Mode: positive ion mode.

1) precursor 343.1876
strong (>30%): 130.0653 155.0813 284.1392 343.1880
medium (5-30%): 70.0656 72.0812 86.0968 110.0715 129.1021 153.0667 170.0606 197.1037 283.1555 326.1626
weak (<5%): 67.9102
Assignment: Peaks explained: 326.1626 C17H20N5O2+, 284.1392 C16H18N3O2+, 155.0813 C7H11N2O2+, 130.0653 C9H8N+. Tentatively NC(N)=NCCCC1NC(=O)C(Cc2c[nH]c3ccccc23)NC1=O or a related isomer (C17H22N6O2, [M+H]+). Estimated probability 0.55. RT 0.8 min.
Possible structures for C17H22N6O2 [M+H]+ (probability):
- 55% NC(N)=NCCCC1NC(=O)C(Cc2c[nH]c3ccccc23)NC1=O
- 45% none of these

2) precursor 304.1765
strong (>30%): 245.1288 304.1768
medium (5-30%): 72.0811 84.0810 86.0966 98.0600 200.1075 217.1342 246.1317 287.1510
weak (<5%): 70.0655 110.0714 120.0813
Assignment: Assigned ions: 287.1510 C15H19N4O2+, 245.1288 C14H17N2O2+, 217.1342 C13H17N2O+, 98.0600 C5H8NO+. [M+H]+ of C15H21N5O2; probably N=C(N)NCCCC1NC(=O)C(Cc2ccccc2)NC1=O or a near isomer. Likely class: Carboxylic acids and derivatives. Estimated probability 0.75. RT 0.7 min.
Possible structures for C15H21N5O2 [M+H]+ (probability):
- 75% N=C(N)NCCCC1NC(=O)C(Cc2ccccc2)NC1=O
- 25% none of these

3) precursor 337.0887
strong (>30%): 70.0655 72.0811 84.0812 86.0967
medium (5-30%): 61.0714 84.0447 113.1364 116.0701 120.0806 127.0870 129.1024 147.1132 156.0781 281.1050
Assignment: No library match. Ranked ion formulas (unconfirmed): C11H17N2O10+ (80% of fragment height). Small ions: 120.0806 C8H10N+, 86.0967 C5H12N+, 84.0812 C5H10N+, 72.0811 C4H10N+, 70.0655 C4H8N+. Possible markers: 120.0806 (phenylalanine immonium), 86.0967 (leucine or isoleucine immonium), 84.0812 (lysine or pipecolate immonium). RT 0.6 min.

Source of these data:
Organism: Mus musculus
Acquired on: Q Exactive
Preparation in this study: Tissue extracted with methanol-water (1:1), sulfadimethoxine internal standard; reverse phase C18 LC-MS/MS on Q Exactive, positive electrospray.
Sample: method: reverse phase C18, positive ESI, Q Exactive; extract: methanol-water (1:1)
Title: ABX 3D Mouse Plates 1-16
